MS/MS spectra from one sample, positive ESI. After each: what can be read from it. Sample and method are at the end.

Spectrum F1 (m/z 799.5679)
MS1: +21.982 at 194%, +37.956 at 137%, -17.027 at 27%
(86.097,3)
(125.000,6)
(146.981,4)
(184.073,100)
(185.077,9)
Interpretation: Probably PC 36:4;O, C44H80NO9P, as [M+H]+. The selected precursor is its M+1 isotope peak. Confidence 0.88. Observed at 405 s. Energy setting: 30.

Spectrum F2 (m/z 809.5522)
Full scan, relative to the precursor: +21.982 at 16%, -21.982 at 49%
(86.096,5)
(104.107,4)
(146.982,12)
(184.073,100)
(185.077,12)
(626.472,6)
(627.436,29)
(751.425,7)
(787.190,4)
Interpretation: Best ion formula, uncertain: C45H79NO9P+. Observed at 382 s. Energy setting: 30.

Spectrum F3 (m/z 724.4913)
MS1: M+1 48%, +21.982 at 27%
(78.778,3)
(140.190,3)
(184.073,100) [C5H15NO4P+]
Interpretation: A weak lead: PC 32:5, C40H70NO8P, [M+H]+. This scan alone may not settle the call. Confidence 0.68. Observed at 340 s. Energy setting: 30.

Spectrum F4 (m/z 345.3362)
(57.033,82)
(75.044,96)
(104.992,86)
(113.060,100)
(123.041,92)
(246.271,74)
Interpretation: Best ion formula, uncertain: C21H45O3+. The spectrum may be mixed. Observed at 387 s. Energy setting: 30.

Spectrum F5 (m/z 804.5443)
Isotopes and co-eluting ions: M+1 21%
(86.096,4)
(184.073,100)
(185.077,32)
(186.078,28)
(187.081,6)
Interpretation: Ion formula C46H77NO8P+; adduct and structure open. Class: Glycerophospholipids. The selected precursor is its M+2 isotope peak. Confidence 0.95. Observed at 408 s. Energy setting: 30.

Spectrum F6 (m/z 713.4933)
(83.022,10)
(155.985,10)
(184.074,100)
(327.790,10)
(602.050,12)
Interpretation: Best ion formula, uncertain: C39H71NO8P+. Observed at 370 s. Energy setting: 30.

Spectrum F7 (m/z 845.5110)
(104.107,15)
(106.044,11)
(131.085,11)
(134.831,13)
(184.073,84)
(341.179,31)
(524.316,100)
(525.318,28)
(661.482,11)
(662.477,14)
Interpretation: Fragments with one fitting formula: 131.085 C10H11+, 104.107 C5H14NO+. Observed at 400 s. Energy setting: 30.

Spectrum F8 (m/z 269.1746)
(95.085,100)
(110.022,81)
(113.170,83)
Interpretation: Best ion formula, uncertain: C15H25O4+. This scan alone may not settle the call. The spectrum may be mixed. Observed at 361 s. Energy setting: 30.

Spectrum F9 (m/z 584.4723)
(89.060,56) [C4H9O2+]
(96.113,48)
(133.086,100) [C6H13O3+]
(202.108,87) [C9H16NO4+]
(213.815,45)
(257.943,53)
(399.915,64)
Interpretation: Best ion formula, uncertain: C30H66NO9+. Confidence 0.69. Observed at 399 s. Energy setting: 30.

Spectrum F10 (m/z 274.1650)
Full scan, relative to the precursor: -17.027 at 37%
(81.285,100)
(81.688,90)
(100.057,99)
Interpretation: Ion formula C13H24NO5+; adduct and structure open. This scan alone may not settle the call. Much of the strong signal is not assigned to this ion. Observed at 391 s. Energy setting: 30.

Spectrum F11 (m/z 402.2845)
(78.102,37)
(88.112,100) [C5H14N+]
(102.127,54) [C6H16N+]
(142.091,33)
Interpretation: Best ion formula, uncertain: C21H40NO6+. This scan alone may not settle the call. Confidence 0.77. The spectrum may be mixed. Observed at 367 s. Energy setting: 30.

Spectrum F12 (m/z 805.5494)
(86.096,5) [C5H12N+]
(125.000,3)
(184.073,100) [C5H15NO4P+]
(185.077,28)
(186.078,13)
Interpretation: Best ion formula, uncertain: C45H78N2O8P+. This ion alone may not settle the call. Confidence 0.74. Observed at 400 s. Energy setting: 30.

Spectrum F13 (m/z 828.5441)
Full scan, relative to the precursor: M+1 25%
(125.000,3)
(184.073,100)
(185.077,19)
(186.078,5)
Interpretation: Probably PC 40:10, C48H76NO8P, as [M+H]+. The selected precursor is its M+2 isotope peak. Confidence 0.80. Observed at 388 s. Energy setting: 30.

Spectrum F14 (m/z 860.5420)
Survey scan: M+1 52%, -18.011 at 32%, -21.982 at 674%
(146.982,8)
(184.073,100) [C5H15NO4P+]
(631.433,45)
(632.441,3)
(659.468,8)
(677.477,21) [C43H65O6+]
(678.488,3)
(755.426,30)
(801.470,3)
(814.502,13) [C46H73NO9P+ (loss of C2H6O)]
Interpretation: Best ion formula, uncertain: C48H79NO10P+. This scan alone may not settle the call. Confidence 0.71. Observed at 330 s. Energy setting: 30.

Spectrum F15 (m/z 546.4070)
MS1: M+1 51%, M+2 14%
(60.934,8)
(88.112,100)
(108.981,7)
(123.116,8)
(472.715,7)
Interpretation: Fragments with one fitting formula: 123.116 C9H15+, 88.112 C5H14N+. Observed at 365 s. Energy setting: 30.

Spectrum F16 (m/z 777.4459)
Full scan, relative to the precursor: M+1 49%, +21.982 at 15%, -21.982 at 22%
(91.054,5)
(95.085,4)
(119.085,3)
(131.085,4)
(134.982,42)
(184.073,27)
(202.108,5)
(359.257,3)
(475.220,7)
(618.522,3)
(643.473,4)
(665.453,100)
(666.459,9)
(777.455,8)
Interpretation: Best ion formula, uncertain: C44H67NaO8P+. Observed at 359 s. Energy setting: 30.

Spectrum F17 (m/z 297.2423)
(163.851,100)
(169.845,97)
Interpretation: Best ion formula, uncertain: C18H33O3+. This scan alone may not settle the call. Much of the strong signal is not assigned to this ion. The spectrum may be mixed. Observed at 335 s. Energy setting: 30.

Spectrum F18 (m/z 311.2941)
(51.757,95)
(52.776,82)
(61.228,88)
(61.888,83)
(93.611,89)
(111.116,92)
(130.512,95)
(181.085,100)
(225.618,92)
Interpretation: Best ion formula, uncertain: C20H39O2+. May be an in-source fragment. Much of the strong signal is not assigned to this ion. The spectrum may be mixed. Observed at 367 s. Energy setting: 30.

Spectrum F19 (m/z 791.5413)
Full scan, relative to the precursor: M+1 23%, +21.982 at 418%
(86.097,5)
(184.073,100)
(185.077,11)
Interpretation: Ion formula C45H77NO8P+; adduct and structure open. Class: Glycerophospholipids. The selected precursor is its M+1 isotope peak. Confidence 0.96. Observed at 409 s. Energy setting: 30.

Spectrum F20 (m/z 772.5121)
(86.096,4) [C5H12N+]
(93.070,3)
(146.982,5)
(184.073,100) [C5H15NO4P+]
(359.258,3)
(589.424,7) [C39H57O4+]
(631.498,4)
(643.471,6)
Interpretation: A weak lead: PS 35:3, C41H74NO10P, [M+H]+. Confidence 0.66. The spectrum may be mixed. Observed at 353 s. Energy setting: 30.

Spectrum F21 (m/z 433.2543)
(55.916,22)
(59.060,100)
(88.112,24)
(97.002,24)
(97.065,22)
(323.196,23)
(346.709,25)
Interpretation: Fragments with one fitting formula: 97.065 C6H9O+, 88.112 C5H14N+, 59.060 C2H7N2+. Candidate ion formulas, none certain: C20H37N2O8+ 0.36. The spectrum may be mixed. Observed at 379 s. Energy setting: 30.

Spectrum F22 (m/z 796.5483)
(86.096,12) [C5H12N+]
(146.981,24)
(184.073,100) [C5H15NO4P+]
(185.077,3)
(613.422,36) [C34H62O7P+]
(737.415,8)
Interpretation: A weak lead: PC 36:5;O, C44H78NO9P, [M+H]+. Confidence 0.69. The spectrum may be mixed. Observed at 342 s. Energy setting: 30.

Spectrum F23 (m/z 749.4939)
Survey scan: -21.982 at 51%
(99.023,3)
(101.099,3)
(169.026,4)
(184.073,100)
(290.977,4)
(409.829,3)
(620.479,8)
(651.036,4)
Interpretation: A weak lead: PC 34:7, C42H70NO8P, [M+H]+. The selected precursor is its M+1 isotope peak. Confidence 0.67. Observed at 383 s. Energy setting: 30.

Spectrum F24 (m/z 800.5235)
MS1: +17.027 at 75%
(184.073,100) [C5H15NO4P+]
Interpretation: Likely formula C46H74NO8P ([M+H]+, ion C46H75NO8P+). Class: Glycerophospholipids. Confidence 0.96. Observed at 396 s. Energy setting: 30.

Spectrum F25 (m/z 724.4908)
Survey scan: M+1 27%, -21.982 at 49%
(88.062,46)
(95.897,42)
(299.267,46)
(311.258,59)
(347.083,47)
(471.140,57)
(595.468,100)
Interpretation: Best ion formula, uncertain: C40H71NO8P+. This scan alone may not settle the call. Observed at 413 s. Energy setting: 30.

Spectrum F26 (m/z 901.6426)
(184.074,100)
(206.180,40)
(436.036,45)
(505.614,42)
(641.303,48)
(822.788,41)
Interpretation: Best ion formula, uncertain: C52H90N2O8P+. Observed at 369 s. Energy setting: 30.

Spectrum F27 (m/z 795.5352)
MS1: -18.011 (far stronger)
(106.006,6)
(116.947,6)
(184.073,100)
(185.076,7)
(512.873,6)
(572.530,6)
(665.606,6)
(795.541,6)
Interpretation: Probably PC 36:6;O, C44H76NO9P, as [M+H]+. The selected precursor is its M+1 isotope peak. Confidence 0.70. Observed at 400 s. Energy setting: 30.

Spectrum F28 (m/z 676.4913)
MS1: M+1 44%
(121.446,4)
(123.788,3)
(141.611,3)
(180.688,4)
(184.073,100) [C5H15NO4P+]
(236.569,3)
Interpretation: Likely formula C36H70NO8P ([M+H]+, ion C36H71NO8P+). Class: Glycerophospholipids. This scan alone may not settle the call. Confidence 0.91. Observed at 414 s. Energy setting: 30.

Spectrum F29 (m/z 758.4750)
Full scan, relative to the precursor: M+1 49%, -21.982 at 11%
(81.070,23) [C6H9+]
(91.054,26) [C7H7+]
(93.070,30) [C7H9+]
(95.085,28) [C7H11+]
(105.070,29) [C8H9+]
(107.086,24) [C8H11+]
(109.100,21) [C8H13+]
(119.085,29) [C9H11+]
(121.101,23) [C9H13+]
(161.132,23) [C12H17+]
(184.073,59) [C5H15NO4P+]
(333.243,50)
(359.259,23)
(617.451,100)
Interpretation: Ion formula C43H69NO8P+; adduct and structure open. Class: Glycerophospholipids. Confidence 1.00. Observed at 384 s. Energy setting: 30.

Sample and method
Species: Caenorhabditis elegans
Acquired on: Thermo Orbitrap ID-X Tribrid
Medium: NGM plates with OP50, 51 mM NaCl
Time: day 1 adult
Material: whole worms (day 1 adults)
Genotype: wild type
Method: positive mode lipidomics, C18
Sample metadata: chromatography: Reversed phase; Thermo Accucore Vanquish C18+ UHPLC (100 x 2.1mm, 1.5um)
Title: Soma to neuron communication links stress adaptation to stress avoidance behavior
